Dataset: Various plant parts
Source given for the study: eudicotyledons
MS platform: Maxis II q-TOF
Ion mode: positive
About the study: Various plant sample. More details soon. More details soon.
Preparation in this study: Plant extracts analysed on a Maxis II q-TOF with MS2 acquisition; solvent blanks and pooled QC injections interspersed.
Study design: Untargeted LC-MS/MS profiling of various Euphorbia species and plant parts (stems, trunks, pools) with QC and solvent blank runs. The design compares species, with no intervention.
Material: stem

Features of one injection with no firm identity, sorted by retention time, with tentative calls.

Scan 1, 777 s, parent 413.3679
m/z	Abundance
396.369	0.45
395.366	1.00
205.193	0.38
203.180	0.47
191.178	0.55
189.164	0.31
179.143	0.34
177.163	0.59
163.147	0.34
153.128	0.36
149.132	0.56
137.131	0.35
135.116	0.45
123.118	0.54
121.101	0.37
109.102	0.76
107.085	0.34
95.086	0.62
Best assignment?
Small ions: 123.118 C9H15+, 121.101 C9H13+, 109.102 C8H13+, 95.086 C7H11+.

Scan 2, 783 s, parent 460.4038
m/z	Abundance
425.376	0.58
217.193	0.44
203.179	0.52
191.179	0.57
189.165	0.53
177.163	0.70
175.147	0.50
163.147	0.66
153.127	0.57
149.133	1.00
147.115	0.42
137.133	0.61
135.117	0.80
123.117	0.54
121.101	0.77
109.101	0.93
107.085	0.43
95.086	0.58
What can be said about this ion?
Small ions: 149.133 C11H17+, 137.133 C10H17+, 135.117 C10H15+, 121.101 C9H13+, 95.086 C7H11+. Candidate ion formulas, none certain: C26H54NO5+ (95% of fragment height).

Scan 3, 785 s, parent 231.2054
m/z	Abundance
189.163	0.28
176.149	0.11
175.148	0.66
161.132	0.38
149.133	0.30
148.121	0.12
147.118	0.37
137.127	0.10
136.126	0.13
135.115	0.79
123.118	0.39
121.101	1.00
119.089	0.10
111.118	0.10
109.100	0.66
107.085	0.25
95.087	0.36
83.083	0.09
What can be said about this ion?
Small ions: 111.118 C8H15+.

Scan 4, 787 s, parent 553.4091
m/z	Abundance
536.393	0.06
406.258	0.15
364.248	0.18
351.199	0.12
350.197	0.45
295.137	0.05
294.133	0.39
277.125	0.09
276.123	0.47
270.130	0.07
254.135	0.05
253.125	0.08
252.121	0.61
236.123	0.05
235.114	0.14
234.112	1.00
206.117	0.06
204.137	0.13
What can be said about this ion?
Best ion formula, uncertain: C32H57O7+. This ion alone may not settle the call. (p = 0.55)

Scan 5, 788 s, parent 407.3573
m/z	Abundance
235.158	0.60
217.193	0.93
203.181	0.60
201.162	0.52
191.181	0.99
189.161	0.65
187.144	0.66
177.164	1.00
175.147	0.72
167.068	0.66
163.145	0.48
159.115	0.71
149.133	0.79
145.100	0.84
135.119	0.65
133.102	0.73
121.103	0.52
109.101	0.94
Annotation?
Small ions: 149.133 C11H17+, 109.101 C8H13+.

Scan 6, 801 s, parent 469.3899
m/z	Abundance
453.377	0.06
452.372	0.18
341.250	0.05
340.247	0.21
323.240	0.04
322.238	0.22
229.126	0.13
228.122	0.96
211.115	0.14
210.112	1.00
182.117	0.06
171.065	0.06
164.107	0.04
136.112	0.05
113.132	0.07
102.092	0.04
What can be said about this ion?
Best ion formula, uncertain: C26H54NaO5+. This ion alone may not settle the call. Some main peaks are unassigned, so the spectrum may be mixed.

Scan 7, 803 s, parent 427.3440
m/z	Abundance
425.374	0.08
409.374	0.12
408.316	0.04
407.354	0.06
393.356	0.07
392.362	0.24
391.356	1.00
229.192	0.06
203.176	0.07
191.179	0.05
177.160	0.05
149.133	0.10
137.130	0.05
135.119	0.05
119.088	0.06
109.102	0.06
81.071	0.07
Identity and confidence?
Small ions: 149.133 C11H17+, 109.102 C8H13+, 81.071 C6H9+.

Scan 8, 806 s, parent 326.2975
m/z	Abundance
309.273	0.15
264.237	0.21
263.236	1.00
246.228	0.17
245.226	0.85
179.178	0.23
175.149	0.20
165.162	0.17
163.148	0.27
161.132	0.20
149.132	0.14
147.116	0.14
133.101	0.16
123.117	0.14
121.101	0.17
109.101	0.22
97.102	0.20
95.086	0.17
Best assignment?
Neutral losses: NH3 to 309.273. Small ions: 97.102 C7H13+.
